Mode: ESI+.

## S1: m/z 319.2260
263.1797, 41% | 237.1635, 44% <C18H21+ (loss of C2H10O3)> | 223.1482, 83% <C17H19+ (loss of C3H12O3)> | 209.1325, 100% | 165.0914, 40% <C10H13O2+> | 159.1172, 50% <C12H15+> | 109.1007, 34% <C8H13+> | 107.0855, 47% <C8H11+> | 93.0698, 38% <C7H9+> | 81.0702, 65% <C6H9+>
Interpretation: Ion formula probably C20H31O3+. Retention 4.5 min.

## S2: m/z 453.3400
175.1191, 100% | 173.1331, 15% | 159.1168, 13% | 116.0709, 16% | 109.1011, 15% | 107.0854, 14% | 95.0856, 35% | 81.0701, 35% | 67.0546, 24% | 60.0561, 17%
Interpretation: Fragments with one fitting formula: 173.1331 C13H17+, 159.1168 C12H15+, 116.0709 C5H10NO2+, 109.1011 C8H13+, 107.0854 C8H11+, 95.0856 C7H11+, 81.0701 C6H9+, 67.0546 C5H7+. No formula scored well. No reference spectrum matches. Retention 4.4 min.

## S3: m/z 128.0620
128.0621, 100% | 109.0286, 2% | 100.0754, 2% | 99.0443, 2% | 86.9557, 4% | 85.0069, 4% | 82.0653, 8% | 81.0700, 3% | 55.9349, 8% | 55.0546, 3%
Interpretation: Likely inorganic or metal-containing ion. A better scan would help confirm this. Retention 4.4 min.

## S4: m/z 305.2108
305.2115, 100% <C19H29O3+ precursor> | 287.2007, 42% <C19H27O2+ (loss of H2O)> | 287.1645, 23% | 180.1020, 47% | 147.1170, 29% <C11H15+> | 121.1011, 31% <C9H13+> | 107.0857, 25% <C8H11+> | 95.0858, 50% <C7H11+> | 93.0700, 33% <C7H9+> | 81.0700, 40% <C6H9+>
Interpretation: Ion formula probably C19H29O3+. Retention 4.5 min.

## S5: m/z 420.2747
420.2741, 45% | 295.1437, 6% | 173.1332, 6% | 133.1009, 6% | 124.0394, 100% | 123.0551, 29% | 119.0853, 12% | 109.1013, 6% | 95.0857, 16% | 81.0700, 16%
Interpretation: Tentative formulas, best first: C24H38NO5+ (score 0.79, explains 87%). If C24H38NO5+: assigned ions: 173.1332 C13H17+, 133.1009 C10H13+, 119.0853 C9H11+, 109.1013 C8H13+, 95.0857 C7H11+, 81.0700 C6H9+. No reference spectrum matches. Retention 4.5 min.

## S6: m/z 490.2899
262.1438, 16% <C15H20NO3+> | 234.1490, 34% <C14H20NO2+> | 229.1559, 7% | 161.1328, 3% | 133.1013, 3% | 116.0706, 29% <C5H10NO2+> | 107.0856, 3% | 86.0966, 100% <C5H12N+> | 70.0655, 5% <C4H8N+> | 69.0702, 4% <C5H9+>
Interpretation: Ion formula probably C26H40N3O6+. Likely class: Carboxylic acids and derivatives. Retention 4.5 min.

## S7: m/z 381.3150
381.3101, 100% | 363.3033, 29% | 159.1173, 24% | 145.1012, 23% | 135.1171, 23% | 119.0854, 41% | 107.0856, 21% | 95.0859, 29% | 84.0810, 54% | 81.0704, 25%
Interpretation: Fragments with one fitting formula: 159.1173 C12H15+, 145.1012 C11H13+, 135.1171 C10H15+, 119.0854 C9H11+, 107.0856 C8H11+, 95.0859 C7H11+, 84.0810 C5H10N+, 81.0704 C6H9+. Often a marker: 84.0810 (lysine or pipecolate immonium); isomers are possible. No formula scored well. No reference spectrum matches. Retention 4.4 min.

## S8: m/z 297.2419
279.2317, 100% <C18H31O2+ (loss of H2O)> | 261.2213, 38% <C18H29O+ (loss of 2 H2O)> | 135.1169, 29% <C10H15+> | 121.1013, 33% <C9H13+> | 109.1012, 49% <C8H13+> | 95.0856, 85% <C7H11+> | 93.0700, 29% <C7H9+> | 81.0701, 72% <C6H9+> | 69.0703, 26% <C5H9+> | 67.0547, 44% <C5H7+>
Interpretation: Tentatively the lipid FA 18:1;O2 (C18H34O4, [M+H-H2O]+). Retention 4.4 min.

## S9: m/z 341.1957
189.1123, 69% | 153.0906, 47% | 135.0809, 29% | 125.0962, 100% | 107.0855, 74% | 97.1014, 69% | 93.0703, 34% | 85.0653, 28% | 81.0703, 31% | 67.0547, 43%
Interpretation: Fragments with one fitting formula: 135.0809 C9H11O+, 125.0962 C8H13O+, 107.0855 C8H11+, 97.1014 C7H13+, 93.0703 C7H9+, 85.0653 C5H9O+, 81.0703 C6H9+, 67.0547 C5H7+. No formula scored well. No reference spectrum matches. Retention 4.5 min.

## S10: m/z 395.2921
395.2931, 30% <C22H39N2O4+ precursor> | 377.2801, 55% <C22H37N2O3+ (loss of H2O)> | 359.2699, 41% <C22H35N2O2+ (loss of 2 H2O)> | 330.2416, 24% <C21H32NO2+ (loss of CH7NO2)> | 245.1898, 15% <C17H25O+> | 88.0757, 13% <C4H10NO+> | 87.0918, 48% <C4H11N2+> | 81.0700, 18% <C6H9+> | 70.0655, 100% <C4H8N+> | 67.0546, 14% <C5H7+>
Interpretation: Ion C22H39N2O4+, likely [M+H]+ of C22H38N2O4; structure open. Retention 4.5 min.

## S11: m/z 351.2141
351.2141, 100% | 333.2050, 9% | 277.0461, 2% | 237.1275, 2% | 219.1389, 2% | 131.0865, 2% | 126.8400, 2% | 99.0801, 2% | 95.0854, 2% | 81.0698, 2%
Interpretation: Neutral losses: H2O to 333.2050. Fragments with one fitting formula: 95.0854 C7H11+, 81.0698 C6H9+. No formula scored well. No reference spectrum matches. Retention 4.5 min.

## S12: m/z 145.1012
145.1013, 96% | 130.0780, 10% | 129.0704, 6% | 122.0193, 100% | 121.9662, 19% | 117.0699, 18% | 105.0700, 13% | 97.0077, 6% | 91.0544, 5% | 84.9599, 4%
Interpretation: Composition C11H13+; not identified further. Retention 4.5 min.

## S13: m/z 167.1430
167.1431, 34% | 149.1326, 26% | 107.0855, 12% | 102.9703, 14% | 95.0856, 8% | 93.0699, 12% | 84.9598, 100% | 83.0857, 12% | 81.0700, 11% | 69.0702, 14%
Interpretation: Composition C11H19O+; not identified further. Retention 4.4 min.

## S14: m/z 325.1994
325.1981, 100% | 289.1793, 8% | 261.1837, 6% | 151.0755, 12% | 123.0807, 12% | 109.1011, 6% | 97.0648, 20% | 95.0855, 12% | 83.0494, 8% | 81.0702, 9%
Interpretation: Neutral losses: 2 H2O to 289.1793, CH2O2 + H2O to 261.1837. Tentative formulas, best first: C18H29O5+ (score 0.63, explains 95%). If C18H29O5+: peaks explained: 289.1793 C18H25O3+, 151.0755 C9H11O2+, 123.0807 C8H11O+, 109.1011 C8H13+, 97.0648 C6H9O+, 95.0855 C7H11+, 83.0494 C5H7O+, 81.0702 C6H9+. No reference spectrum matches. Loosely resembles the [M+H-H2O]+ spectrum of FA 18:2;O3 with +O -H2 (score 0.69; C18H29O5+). Retention 4.4 min.

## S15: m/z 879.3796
439.1865, 14% <C24H27N2O6+> | 351.0851, 24% | 325.1086, 14% <C20H13N4O+> | 308.0684, 4% | 307.0954, 5% | 291.1339, 18% <C15H19N2O4+> | 265.1556, 7% <C14H21N2O3+> | 177.0547, 100% <C10H9O3+> | 145.0282, 25% <C9H5O2+> | 72.0811, 6% <C4H10N+>
Interpretation: Composition C48H55N4O12+; not identified further. A better scan would help confirm this. Retention 4.5 min.

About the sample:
Species: Mus musculus
Acquired on: Q Exactive
Latitude and longitude as deposited: 42.06 N, 87.67 W
Method: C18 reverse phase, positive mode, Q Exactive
Time: pre sleep deprivation
Extract: methanol-water (1:1)
Material: stool
Strain: C57BL/6N
Treatment: MV
Sleep: sleep deprivation
Dataset: ONR Primary - Stool
